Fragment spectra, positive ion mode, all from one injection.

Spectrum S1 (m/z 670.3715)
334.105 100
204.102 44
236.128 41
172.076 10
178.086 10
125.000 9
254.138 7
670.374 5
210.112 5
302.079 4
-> Ranked ion formulas (unconfirmed): C34H57NO10P+ (100% of fragment height). Top candidate: [M+H]+ of C34H56NO10P. Assuming C34H57NO10P+: peaks explained: 302.079 C12H17NO6P+, 254.138 C13H20NO4+, 236.128 C13H18NO3+, 210.112 C11H16NO3+, 204.102 C12H14NO2+, 178.086 C10H12NO2+, 172.076 C11H10NO+, 125.000 C2H6O4P+. Energy setting: 27.5.

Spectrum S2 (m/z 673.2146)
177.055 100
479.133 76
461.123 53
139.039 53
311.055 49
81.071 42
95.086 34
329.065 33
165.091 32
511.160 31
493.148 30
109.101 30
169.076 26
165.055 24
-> Low-mass fragments fit 139.039 C7H7O3+, 109.101 C8H13+, 95.086 C7H11+, 81.071 C6H9+. Energy setting: 27.5.

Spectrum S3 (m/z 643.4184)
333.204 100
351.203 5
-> Tentative composition C36H60NaO8+. Estimated probability 0.80. Energy setting: 27.5.
Peaks:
  351.203 = C16H31O8+
  333.204 = C18H30NaO4+

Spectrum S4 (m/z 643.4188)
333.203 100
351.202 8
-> Tentative composition C36H60NaO8+. Estimated probability 0.80. Energy setting: 27.5.
Peaks:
  351.202 = C16H31O8+
  333.203 = C18H30NaO4+

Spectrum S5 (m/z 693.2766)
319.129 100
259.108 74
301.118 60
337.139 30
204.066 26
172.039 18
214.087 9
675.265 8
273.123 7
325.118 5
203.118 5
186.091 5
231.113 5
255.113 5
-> Tentative composition C35H41N4O11+. Estimated probability 0.71. Energy setting: 27.5.
Peaks:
  337.139 = C16H21N2O6+
  319.129 = C16H19N2O5+
  301.118 = C16H17N2O4+
  273.123 = C15H17N2O3+
  259.108 = C14H15N2O3+
  255.113 = C15H15N2O2+
  231.113 = C13H15N2O2+
  214.087 = C13H12NO2+
  204.066 = C11H10NO3+
  203.118 = C12H15N2O+
  186.091 = C12H12NO+
  172.039 = C10H6NO2+

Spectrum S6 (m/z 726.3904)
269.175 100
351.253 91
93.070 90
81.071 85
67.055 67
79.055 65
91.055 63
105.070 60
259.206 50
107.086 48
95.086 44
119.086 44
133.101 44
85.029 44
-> Tentative composition C33H60NO16+. Estimated probability 0.56. Energy setting: 27.5.
Peaks:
  351.253 = C21H35O4+
  269.175 = C15H25O4+
  259.206 = C18H27O+
  133.101 = C10H13+
  119.086 = C9H11+
  107.086 = C8H11+
  105.070 = C8H9+
  95.086 = C7H11+
  93.070 = C7H9+
  91.055 = C7H7+
  85.029 = C4H5O2+
  81.071 = C6H9+
  79.055 = C6H7+
  67.055 = C5H7+

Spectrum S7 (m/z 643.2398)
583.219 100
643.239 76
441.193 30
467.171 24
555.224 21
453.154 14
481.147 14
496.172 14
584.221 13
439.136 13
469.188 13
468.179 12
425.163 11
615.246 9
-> Ion C34H35N4O9+, likely [M+H]+ of C34H34N4O9; structure open. Estimated probability 0.80. Energy setting: 27.5.
Peaks:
  643.239 = precursor
  615.246 = C33H35N4O8+ (CO lost)
  583.219 = C32H31N4O7+ (C2H4O2 lost)
  555.224 = C31H31N4O6+ (C3H4O3 lost)
  496.172 = C25H26N3O8+
  453.154 = C23H23N3O7+•
  441.193 = C26H25N4O3+
  425.163 = C25H21N4O3+

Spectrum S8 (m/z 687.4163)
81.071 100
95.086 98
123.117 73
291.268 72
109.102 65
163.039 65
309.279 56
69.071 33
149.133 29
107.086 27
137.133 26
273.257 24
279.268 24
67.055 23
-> Tentative composition C32H63O15+. Estimated probability 0.81. Energy setting: 27.5.
Peaks:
  309.279 = C20H37O2+
  291.268 = C20H35O+
  279.268 = C19H35O+
  273.257 = C20H33+
  163.039 = C9H7O3+
  149.133 = C11H17+
  137.133 = C10H17+
  123.117 = C9H15+
  109.102 = C8H13+
  107.086 = C8H11+
  95.086 = C7H11+
  81.071 = C6H9+
  69.071 = C5H9+
  67.055 = C5H7+

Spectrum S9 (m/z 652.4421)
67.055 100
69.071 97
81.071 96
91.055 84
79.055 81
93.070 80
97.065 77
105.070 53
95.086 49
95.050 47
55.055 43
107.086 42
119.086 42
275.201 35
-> Ion C36H62NO9+, likely [M+NH4]+ of C36H58O9; structure open. Estimated probability 0.80. Energy setting: 27.5.
Peaks:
  275.201 = C18H27O2+
  119.086 = C9H11+
  107.086 = C8H11+
  105.070 = C8H9+
  97.065 = C6H9O+
  95.086 = C7H11+
  95.050 = C6H7O+
  93.070 = C7H9+
  91.055 = C7H7+
  81.071 = C6H9+
  79.055 = C6H7+
  69.071 = C5H9+
  67.055 = C5H7+
  55.055 = C4H7+

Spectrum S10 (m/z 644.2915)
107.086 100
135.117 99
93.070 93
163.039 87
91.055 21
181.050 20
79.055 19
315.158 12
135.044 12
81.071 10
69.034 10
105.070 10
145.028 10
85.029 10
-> Ion C30H46NO14+, likely [M+NH4]+ of C30H42O14; structure open. Estimated probability 0.73. Energy setting: 27.5.
Peaks:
  181.050 = C9H9O4+
  163.039 = C9H7O3+
  145.028 = C9H5O2+
  135.117 = C10H15+
  135.044 = C8H7O2+
  107.086 = C8H11+
  105.070 = C8H9+
  93.070 = C7H9+
  91.055 = C7H7+
  85.029 = C4H5O2+
  81.071 = C6H9+
  79.055 = C6H7+
  69.034 = C4H5O+

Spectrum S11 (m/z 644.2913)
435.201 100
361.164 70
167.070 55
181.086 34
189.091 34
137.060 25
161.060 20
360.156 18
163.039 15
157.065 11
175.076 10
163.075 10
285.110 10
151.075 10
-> [M+NH4]+ of C30H42O14; a weak lead is COc1cc(C2Oc3c(OC)cc(CCCO)cc3C2COC2OC(CO)C(O)C(O)C2O)cc(OC)c1OC(CO)CO or something close to it. Estimated probability 0.50. Energy setting: 27.5.
Peaks:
  435.201 = C23H31O8+
  360.156 = C20H24O6+•
  189.091 = C12H13O2+
  181.086 = C10H13O3+
  175.076 = C11H11O2+
  167.070 = C9H11O3+
  163.075 = C10H11O2+
  163.039 = C9H7O3+
  161.060 = C10H9O2+
  157.065 = C11H9O+
  151.075 = C9H11O2+
  137.060 = C8H9O2+

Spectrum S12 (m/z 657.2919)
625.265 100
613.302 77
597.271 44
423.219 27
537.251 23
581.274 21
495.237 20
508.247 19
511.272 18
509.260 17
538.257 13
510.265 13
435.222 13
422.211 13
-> Ion C36H41N4O8+, likely [M+H]+ of C36H40N4O8; structure open. Likely class: Tetrapyrroles and derivatives. Estimated probability 0.89. Energy setting: 27.5.
Peaks:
  625.265 = C35H37N4O7+ (CH4O lost)
  613.302 = C35H41N4O6+ (CO2 lost)
  597.271 = C34H37N4O6+ (C2H4O2 lost)
  538.257 = C29H36N3O7+
  510.265 = C33H36NO4+
  495.237 = C27H33N3O6+•

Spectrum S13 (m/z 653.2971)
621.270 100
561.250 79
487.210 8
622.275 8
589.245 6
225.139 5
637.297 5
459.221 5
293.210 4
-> Ion C37H41N4O7+, likely [M+H]+ of C37H40N4O7; structure open. Energy setting: 27.5.

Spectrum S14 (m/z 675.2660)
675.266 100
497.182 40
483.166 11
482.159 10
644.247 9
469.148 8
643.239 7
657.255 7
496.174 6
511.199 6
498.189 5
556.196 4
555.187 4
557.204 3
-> Unassigned. Energy setting: 27.5.

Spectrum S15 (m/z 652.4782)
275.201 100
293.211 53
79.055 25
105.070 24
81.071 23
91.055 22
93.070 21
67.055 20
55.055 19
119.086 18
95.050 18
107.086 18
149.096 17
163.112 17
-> Tentative composition C37H66NO8+. Estimated probability 0.76. Energy setting: 27.5.
Peaks:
  293.211 = C18H29O3+
  275.201 = C18H27O2+
  163.112 = C11H15O+
  149.096 = C10H13O+
  119.086 = C9H11+
  107.086 = C8H11+
  105.070 = C8H9+
  95.050 = C6H7O+
  93.070 = C7H9+
  91.055 = C7H7+
  81.071 = C6H9+
  79.055 = C6H7+
  67.055 = C5H7+
  55.055 = C4H7+

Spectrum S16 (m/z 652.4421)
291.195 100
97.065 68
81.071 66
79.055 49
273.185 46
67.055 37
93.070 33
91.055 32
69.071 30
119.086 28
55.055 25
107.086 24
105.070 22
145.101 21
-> Ion C36H62NO9+, likely [M+NH4]+ of C36H58O9; structure open. Estimated probability 0.81. Energy setting: 27.5.
Peaks:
  291.195 = C18H27O3+
  273.185 = C18H25O2+
  145.101 = C11H13+
  119.086 = C9H11+
  107.086 = C8H11+
  105.070 = C8H9+
  97.065 = C6H9O+
  93.070 = C7H9+
  91.055 = C7H7+
  81.071 = C6H9+
  79.055 = C6H7+
  69.071 = C5H9+
  67.055 = C5H7+
  55.055 = C4H7+

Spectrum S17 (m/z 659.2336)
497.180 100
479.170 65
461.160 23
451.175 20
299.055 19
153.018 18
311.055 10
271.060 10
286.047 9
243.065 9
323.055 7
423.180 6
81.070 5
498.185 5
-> Ion C33H39O14+, likely [M+H]+ of C33H38O14; structure open. Estimated probability 0.82. Energy setting: 27.5.
Peaks:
  497.180 = C27H29O9+
  479.170 = C27H27O8+
  461.160 = C27H25O7+
  451.175 = C26H27O7+
  323.055 = C18H11O6+
  311.055 = C17H11O6+
  299.055 = C16H11O6+
  271.060 = C15H11O5+
  243.065 = C14H11O4+
  153.018 = C7H5O4+
  81.070 = C6H9+

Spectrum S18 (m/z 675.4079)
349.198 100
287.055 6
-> Tentative composition C36H60NaO10+. Estimated probability 0.69. Energy setting: 27.5.
Peaks:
  349.198 = C18H30NaO5+
  287.055 = C15H11O6+

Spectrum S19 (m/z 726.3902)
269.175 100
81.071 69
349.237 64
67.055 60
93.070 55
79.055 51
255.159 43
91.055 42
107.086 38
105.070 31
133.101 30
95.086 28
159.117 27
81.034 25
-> Low-mass fragments fit 159.117 C12H15+, 133.101 C10H13+, 107.086 C8H11+, 105.070 C8H9+, 95.086 C7H11+, 93.070 C7H9+, 91.055 C7H7+. Possible markers: 91.055 (benzyl or tropylium). Energy setting: 27.5.

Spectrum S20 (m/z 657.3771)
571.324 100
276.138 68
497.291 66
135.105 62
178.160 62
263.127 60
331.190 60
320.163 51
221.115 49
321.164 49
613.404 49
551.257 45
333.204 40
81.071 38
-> No confident match or formula. Energy setting: 27.5.

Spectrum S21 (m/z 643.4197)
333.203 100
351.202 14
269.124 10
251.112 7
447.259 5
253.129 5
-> Tentative composition C36H60NaO8+. Estimated probability 0.80. Energy setting: 27.5.
Peaks:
  351.202 = C16H31O8+
  333.203 = C18H30NaO4+
  269.124 = C10H21O8+
  253.129 = C10H21O7+
  251.112 = C10H19O7+

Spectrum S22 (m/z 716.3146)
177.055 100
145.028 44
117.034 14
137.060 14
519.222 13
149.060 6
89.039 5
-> Ranked ion formulas (unconfirmed): C33H50NO16+ (87% of fragment height). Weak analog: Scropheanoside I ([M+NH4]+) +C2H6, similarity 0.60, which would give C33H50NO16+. Energy setting: 27.5.

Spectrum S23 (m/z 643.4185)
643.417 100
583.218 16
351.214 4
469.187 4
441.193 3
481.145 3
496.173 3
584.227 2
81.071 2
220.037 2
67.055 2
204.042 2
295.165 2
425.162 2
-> Tentative composition C36H60NaO8+. Energy setting: 27.5.

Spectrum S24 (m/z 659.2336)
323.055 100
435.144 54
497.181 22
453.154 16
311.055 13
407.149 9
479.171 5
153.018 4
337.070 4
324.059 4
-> Ion C33H39O14+, likely [M+H]+ of C33H38O14; structure open. Estimated probability 0.87. Energy setting: 27.5.
Peaks:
  497.181 = C27H29O9+
  479.171 = C27H27O8+
  453.154 = C25H25O8+
  435.144 = C25H23O7+
  407.149 = C24H23O6+
  323.055 = C18H11O6+
  311.055 = C17H11O6+
  153.018 = C7H5O4+

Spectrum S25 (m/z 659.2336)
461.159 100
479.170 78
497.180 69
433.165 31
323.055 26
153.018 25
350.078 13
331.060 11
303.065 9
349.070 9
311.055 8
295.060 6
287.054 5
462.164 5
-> Ion C33H39O14+, likely [M+H]+ of C33H38O14; structure open. Estimated probability 0.84. Energy setting: 27.5.
Peaks:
  497.180 = C27H29O9+
  479.170 = C27H27O8+
  461.159 = C27H25O7+
  433.165 = C26H25O6+
  350.078 = C20H14O6+•
  349.070 = C20H13O6+
  331.060 = C20H11O5+
  323.055 = C18H11O6+
  311.055 = C17H11O6+
  295.060 = C17H11O5+
  153.018 = C7H5O4+

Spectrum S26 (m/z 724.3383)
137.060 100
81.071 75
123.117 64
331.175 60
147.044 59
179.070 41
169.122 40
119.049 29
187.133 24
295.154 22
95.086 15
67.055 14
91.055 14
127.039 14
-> Tentative composition C32H54NO17+. Estimated probability 0.81. Energy setting: 27.5.
Peaks:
  331.175 = C16H27O7+
  295.154 = C16H23O5+
  187.133 = C10H19O3+
  179.070 = C10H11O3+
  169.122 = C10H17O2+
  147.044 = C9H7O2+
  137.060 = C8H9O2+
  127.039 = C6H7O3+
  123.117 = C9H15+
  119.049 = C8H7O+
  95.086 = C7H11+
  91.055 = C7H7+
  81.071 = C6H9+
  67.055 = C5H7+

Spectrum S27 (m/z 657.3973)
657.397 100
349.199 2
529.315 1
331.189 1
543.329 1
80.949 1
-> Ion C36H58NaO9+, likely [M+Na]+ of C36H58O9; structure open. Estimated probability 0.73. Energy setting: 27.5.
Peaks:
  657.397 = precursor
  543.329 = C30H48NaO7+
  529.315 = C29H46NaO7+
  349.199 = C18H30NaO5+
  331.189 = C18H28NaO4+

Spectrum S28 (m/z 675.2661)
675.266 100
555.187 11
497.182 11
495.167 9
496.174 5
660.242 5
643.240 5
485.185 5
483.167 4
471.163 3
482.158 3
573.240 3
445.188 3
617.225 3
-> Unassigned. Energy setting: 27.5.

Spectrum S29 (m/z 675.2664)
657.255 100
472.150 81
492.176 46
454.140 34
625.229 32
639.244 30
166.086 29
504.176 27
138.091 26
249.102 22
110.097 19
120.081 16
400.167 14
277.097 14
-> Ion C35H39N4O10+, likely [M+H]+ of C35H38N4O10; structure open. Estimated probability 0.87. Energy setting: 27.5.
Peaks:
  657.255 = C35H37N4O9+ (H2O lost)
  625.229 = C34H33N4O8+ (CH6O2 lost)
  504.176 = C24H28N2O10+•
  492.176 = C26H26N3O7+
  472.150 = C26H22N3O6+
  454.140 = C26H20N3O5+
  400.167 = C24H22N3O3+
  249.102 = C16H13N2O+
  166.086 = C9H12NO2+
  138.091 = C8H12NO+
  120.081 = C8H10N+
  110.097 = C7H12N+
